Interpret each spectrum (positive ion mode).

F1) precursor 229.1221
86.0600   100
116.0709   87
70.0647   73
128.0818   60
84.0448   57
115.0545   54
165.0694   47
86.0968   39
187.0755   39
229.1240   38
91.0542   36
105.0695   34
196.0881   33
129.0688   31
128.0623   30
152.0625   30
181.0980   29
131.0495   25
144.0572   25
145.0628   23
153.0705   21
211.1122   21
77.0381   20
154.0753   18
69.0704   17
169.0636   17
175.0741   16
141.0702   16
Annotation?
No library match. Formula: undetermined. Losses from the precursor: H2O to 211.1122, C3H6 to 187.0755. Fragments with one fitting formula: 141.0702 C11H9+, 115.0545 C9H7+, 105.0695 C8H9+, 91.0542 C7H7+, 86.0968 C5H12N+, 77.0381 C6H5+, 70.0647 C4H8N+, 69.0704 C5H9+. Observed at 408 s.

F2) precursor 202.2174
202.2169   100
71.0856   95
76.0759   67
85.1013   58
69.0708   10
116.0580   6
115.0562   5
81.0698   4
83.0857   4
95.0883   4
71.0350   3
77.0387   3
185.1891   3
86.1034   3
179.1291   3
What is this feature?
Likely formula C12H27NO ([M+H]+, ion C12H28NO+). Confidence 0.86. Observed at 423 s.
Peaks: 202.2169: precursor; 85.1013: C6H13+ loss of C6H15NO; 76.0759: C3H10NO+ loss of C9H18; 71.0856: C5H11+ loss of C7H17NO; 69.0708: C5H9+ loss of C7H19NO

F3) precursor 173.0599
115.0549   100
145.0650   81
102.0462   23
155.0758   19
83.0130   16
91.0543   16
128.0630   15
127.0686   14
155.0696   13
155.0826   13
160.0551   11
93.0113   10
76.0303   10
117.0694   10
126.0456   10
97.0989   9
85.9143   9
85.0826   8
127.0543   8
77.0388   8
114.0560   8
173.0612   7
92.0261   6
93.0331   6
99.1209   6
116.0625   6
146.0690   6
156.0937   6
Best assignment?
Likely formula C11H8O2 ([M+H]+, ion C11H9O2+). Confidence 0.81. Observed at 406 s.
Peaks: 173.0612: precursor; 145.0650: C10H9O+ loss of CO; 128.0630: C10H8+•; 127.0543: C10H7+ loss of CH2O2; 126.0456: C10H6+•; 117.0694: C9H9+ loss of C2O2; 115.0549: C9H7+ loss of C2H2O2; 102.0462: C8H6+•; 93.0331: C6H5O+ loss of C5H4O; 91.0543: C7H7+ loss of C4H2O2; 83.0130: C4H3O2+ loss of C7H6; 77.0388: C6H5+ loss of C5H4O2; 76.0303: C6H4+•

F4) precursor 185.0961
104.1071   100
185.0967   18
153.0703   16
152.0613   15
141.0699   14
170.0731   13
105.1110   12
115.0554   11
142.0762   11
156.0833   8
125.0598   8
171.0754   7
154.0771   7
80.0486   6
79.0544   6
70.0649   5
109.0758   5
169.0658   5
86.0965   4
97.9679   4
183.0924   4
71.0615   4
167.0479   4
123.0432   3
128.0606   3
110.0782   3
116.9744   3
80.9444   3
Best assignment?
Tentative composition C13H13O+. Much of the strong signal is not assigned to this ion. Observed at 417 s.

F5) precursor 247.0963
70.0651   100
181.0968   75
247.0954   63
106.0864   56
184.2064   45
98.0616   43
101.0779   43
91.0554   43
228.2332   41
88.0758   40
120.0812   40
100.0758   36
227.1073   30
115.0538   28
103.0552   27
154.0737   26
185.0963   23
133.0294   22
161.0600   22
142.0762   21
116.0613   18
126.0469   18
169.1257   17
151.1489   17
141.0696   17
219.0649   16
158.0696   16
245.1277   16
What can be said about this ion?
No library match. Formula: undetermined. Losses from the precursor: C2H4 to 219.0649, C5H8O4 to 115.0538. Fragments with one fitting formula: 141.0696 C11H9+, 115.0538 C9H7+, 106.0864 C4H12NO2+, 103.0552 C8H7+, 88.0758 C4H10NO+, 70.0651 C4H8N+. Observed at 421 s.

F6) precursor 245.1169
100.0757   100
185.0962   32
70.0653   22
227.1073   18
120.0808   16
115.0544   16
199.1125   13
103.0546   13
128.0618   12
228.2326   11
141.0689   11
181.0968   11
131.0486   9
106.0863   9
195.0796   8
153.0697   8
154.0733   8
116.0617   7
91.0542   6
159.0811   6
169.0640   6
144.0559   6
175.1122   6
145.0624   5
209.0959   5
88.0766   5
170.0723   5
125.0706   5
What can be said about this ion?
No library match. Formula: undetermined. Losses from the precursor: H2O to 227.1073, CH2O2 to 199.1125, C2H4O2 to 185.0962. Fragments with one fitting formula: 120.0808 C8H10N+, 115.0544 C9H7+, 106.0863 C4H12NO2+, 103.0546 C8H7+, 91.0542 C7H7+, 88.0766 C4H10NO+, 70.0653 C4H8N+. Observed at 411 s.

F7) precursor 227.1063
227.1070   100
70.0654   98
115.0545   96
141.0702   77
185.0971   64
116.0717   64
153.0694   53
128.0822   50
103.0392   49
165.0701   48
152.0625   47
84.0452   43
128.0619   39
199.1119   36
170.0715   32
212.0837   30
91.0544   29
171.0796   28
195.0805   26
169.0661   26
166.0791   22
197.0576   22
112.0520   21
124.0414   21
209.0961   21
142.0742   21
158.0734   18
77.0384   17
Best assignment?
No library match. Formula: undetermined. Losses from the precursor: H2O to 209.0961, CO to 199.1119, CH4O to 195.0805, C2H2O to 185.0971. Fragments with one fitting formula: 141.0702 C11H9+, 115.0545 C9H7+, 91.0544 C7H7+, 77.0384 C6H5+, 70.0654 C4H8N+. Observed at 413 s.

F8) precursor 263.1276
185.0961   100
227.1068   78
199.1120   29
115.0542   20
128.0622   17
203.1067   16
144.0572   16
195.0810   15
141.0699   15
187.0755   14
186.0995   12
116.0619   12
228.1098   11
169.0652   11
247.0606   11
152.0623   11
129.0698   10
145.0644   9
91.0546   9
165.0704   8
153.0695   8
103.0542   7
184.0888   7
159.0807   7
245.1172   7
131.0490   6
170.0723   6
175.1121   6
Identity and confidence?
[M+H]+ of C15H18O4; a weak lead is 8-methoxy-3-(4-oxopentyl) isochroman-1-one, COc1cccc2c1C(=O)OC(CCCC(C)=O)C2 or something close to it. Confidence 0.50. Observed at 417 s.
Peaks: 245.1172: C15H17O3+ loss of H2O; 227.1068: C15H15O2+ loss of 2 H2O; 203.1067: C13H15O2+ loss of C2H4O2; 199.1120: C14H15O+ loss of CH2O2 + H2O; 195.0810: C14H11O+ loss of CH8O3; 187.0755: C12H11O2+ loss of C3H8O2; 185.0961: C13H13O+ loss of C2H6O3; 175.1121: C12H15O+ loss of C3H4O3; 169.0652: C12H9O+ loss of C3H10O3; 165.0704: C13H9+ loss of C2H10O4; 159.0807: C11H11O+ loss of C4H8O3; 153.0695: C12H9+ loss of C3H10O4; 152.0623: C12H8+•; 145.0644: C10H9O+ loss of C5H10O3; 144.0572: C10H8O+•; 141.0699: C11H9+ loss of C4H10O4; 131.0490: C9H7O+ loss of C6H12O3; 129.0698: C10H9+ loss of C5H10O4; 128.0622: C10H8+•; 116.0619: C9H8+•; 115.0542: C9H7+ loss of C6H12O4; 103.0542: C8H7+ loss of C7H12O4; 91.0546: C7H7+ loss of C8H12O4
Structure candidates for C15H18O4 [M+H]+, most likely first: 8-methoxy-3-(4-oxopentyl) isochroman-1-one, COc1cccc2c1C(=O)OC(CCCC(C)=O)C2 0.32; other 0.68

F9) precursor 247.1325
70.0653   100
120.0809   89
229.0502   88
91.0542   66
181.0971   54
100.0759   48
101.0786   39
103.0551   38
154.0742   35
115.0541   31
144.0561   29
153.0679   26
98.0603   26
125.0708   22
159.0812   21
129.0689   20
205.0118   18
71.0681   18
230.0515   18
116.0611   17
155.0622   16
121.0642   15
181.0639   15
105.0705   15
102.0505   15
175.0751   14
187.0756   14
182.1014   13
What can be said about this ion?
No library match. Formula: undetermined. Fragments with one fitting formula: 115.0541 C9H7+, 105.0705 C8H9+, 103.0551 C8H7+, 91.0542 C7H7+, 70.0653 C4H8N+. Observed at 404 s.

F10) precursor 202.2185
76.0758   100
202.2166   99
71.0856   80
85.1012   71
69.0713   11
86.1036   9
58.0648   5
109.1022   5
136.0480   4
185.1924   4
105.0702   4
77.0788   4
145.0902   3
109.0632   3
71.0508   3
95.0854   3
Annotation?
Likely formula C12H27NO ([M+H]+, ion C12H28NO+). Confidence 0.84. Observed at 428 s.
Peaks: 202.2166: precursor; 109.1022: C8H13+ loss of C4H15NO; 85.1012: C6H13+ loss of C6H15NO; 76.0758: C3H10NO+ loss of C9H18; 71.0856: C5H11+ loss of C7H17NO; 58.0648: C3H8N+ loss of C9H20O

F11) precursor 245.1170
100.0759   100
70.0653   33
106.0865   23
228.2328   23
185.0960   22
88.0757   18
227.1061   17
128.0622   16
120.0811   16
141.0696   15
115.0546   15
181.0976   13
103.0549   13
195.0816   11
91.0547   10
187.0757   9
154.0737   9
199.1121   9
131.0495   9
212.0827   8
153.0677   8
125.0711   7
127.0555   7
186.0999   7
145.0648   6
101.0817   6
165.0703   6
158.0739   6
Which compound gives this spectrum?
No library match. Formula: undetermined. Losses from the precursor: H2O to 227.1061, C2H4O2 to 185.0960. Fragments with one fitting formula: 141.0696 C11H9+, 120.0811 C8H10N+, 115.0546 C9H7+, 106.0865 C4H12NO2+, 103.0549 C8H7+, 91.0547 C7H7+, 88.0757 C4H10NO+, 70.0653 C4H8N+. Observed at 417 s.

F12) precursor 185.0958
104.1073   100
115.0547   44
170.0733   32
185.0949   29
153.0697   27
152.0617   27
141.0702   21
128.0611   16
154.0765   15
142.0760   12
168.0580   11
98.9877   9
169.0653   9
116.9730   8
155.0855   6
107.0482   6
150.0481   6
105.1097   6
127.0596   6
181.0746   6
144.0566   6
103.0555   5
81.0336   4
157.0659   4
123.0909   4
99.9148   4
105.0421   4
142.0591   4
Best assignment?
Likely formula C13H12O ([M+H]+, ion C13H13O+). Confidence 0.82. Observed at 411 s.
Peaks: 185.0949: precursor; 170.0733: C12H10O+•; 169.0653: C12H9O+ loss of CH4; 157.0659: C11H9O+ loss of C2H4; 155.0855: C12H11+ loss of CH2O; 153.0697: C12H9+ loss of CH4O; 152.0617: C12H8+•; 141.0702: C11H9+ loss of C2H4O; 128.0611: C10H8+•; 115.0547: C9H7+ loss of C4H6O; 107.0482: C7H7O+ loss of C6H6; 81.0336: C5H5O+ loss of C8H8

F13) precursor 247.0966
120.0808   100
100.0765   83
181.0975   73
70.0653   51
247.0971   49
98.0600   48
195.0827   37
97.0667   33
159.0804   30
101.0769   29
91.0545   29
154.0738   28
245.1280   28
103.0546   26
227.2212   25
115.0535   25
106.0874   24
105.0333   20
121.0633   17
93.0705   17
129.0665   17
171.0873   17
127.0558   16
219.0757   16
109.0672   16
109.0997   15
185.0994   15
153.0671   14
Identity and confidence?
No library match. Formula: undetermined. Fragments with one fitting formula: 171.0873 C6H11N4O2+, 103.0546 C8H7+, 100.0765 C5H10NO+, 93.0705 C7H9+, 91.0545 C7H7+, 70.0653 C4H8N+. Observed at 424 s.

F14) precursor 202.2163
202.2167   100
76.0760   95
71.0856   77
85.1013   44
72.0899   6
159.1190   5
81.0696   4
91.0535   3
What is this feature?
Likely formula C12H27NO ([M+H]+, ion C12H28NO+). Confidence 0.86. Observed at 430 s.
Peaks: 202.2167: precursor; 85.1013: C6H13+ loss of C6H15NO; 81.0696: C6H9+ loss of C6H19NO; 76.0760: C3H10NO+ loss of C9H18; 71.0856: C5H11+ loss of C7H17NO

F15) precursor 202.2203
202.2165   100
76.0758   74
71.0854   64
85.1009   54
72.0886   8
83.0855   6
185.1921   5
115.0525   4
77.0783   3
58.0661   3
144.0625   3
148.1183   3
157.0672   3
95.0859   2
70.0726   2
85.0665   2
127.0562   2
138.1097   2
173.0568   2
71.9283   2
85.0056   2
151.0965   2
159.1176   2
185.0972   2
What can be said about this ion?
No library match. Formula: undetermined. Observed at 424 s.

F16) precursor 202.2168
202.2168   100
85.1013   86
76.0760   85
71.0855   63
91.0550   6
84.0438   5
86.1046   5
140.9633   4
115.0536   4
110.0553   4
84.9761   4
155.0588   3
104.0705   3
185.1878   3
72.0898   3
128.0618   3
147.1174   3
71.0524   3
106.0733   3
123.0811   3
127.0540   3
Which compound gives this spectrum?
Likely formula C12H27NO ([M+H]+, ion C12H28NO+). Confidence 0.85. Observed at 427 s.
Peaks: 202.2168: precursor; 85.1013: C6H13+ loss of C6H15NO; 76.0760: C3H10NO+ loss of C9H18; 71.0855: C5H11+ loss of C7H17NO

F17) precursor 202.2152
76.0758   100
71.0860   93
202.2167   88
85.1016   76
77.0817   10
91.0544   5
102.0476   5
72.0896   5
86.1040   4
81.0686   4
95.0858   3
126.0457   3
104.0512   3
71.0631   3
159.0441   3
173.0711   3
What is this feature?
Likely formula C12H27NO ([M+H]+, ion C12H28NO+). Confidence 0.86. Observed at 429 s.
Peaks: 202.2167: precursor; 85.1016: C6H13+ loss of C6H15NO; 76.0758: C3H10NO+ loss of C9H18; 71.0860: C5H11+ loss of C7H17NO

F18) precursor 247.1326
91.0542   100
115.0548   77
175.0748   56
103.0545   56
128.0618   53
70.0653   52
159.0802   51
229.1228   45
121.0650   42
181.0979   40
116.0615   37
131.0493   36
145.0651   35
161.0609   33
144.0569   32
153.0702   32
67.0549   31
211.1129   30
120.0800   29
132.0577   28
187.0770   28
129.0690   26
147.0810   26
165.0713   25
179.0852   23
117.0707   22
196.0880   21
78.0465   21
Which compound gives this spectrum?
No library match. Formula: undetermined. Losses from the precursor: H2O to 229.1228, 2 H2O to 211.1129. Fragments with one fitting formula: 117.0707 C9H9+, 115.0548 C9H7+, 103.0545 C8H7+, 91.0542 C7H7+, 70.0653 C4H8N+, 67.0549 C5H7+. Observed at 407 s.

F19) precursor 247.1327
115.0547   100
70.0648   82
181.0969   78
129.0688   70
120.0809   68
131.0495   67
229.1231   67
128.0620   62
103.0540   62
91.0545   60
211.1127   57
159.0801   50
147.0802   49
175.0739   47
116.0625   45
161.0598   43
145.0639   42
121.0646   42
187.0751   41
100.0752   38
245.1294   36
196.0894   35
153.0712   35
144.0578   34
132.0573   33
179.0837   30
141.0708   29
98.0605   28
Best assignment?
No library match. Formula: undetermined. Losses from the precursor: H2O to 229.1231, 2 H2O to 211.1127. Fragments with one fitting formula: 141.0708 C11H9+, 115.0547 C9H7+, 103.0540 C8H7+, 98.0605 C5H8NO+, 91.0545 C7H7+, 70.0648 C4H8N+. Observed at 409 s.

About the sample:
Species: Penicillium citrinum
Instrument: impact II
Preparation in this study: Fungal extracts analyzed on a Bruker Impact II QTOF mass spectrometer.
Sample metadata: material: fungal extract
Title: Set of Amazonian fungal strains part 3
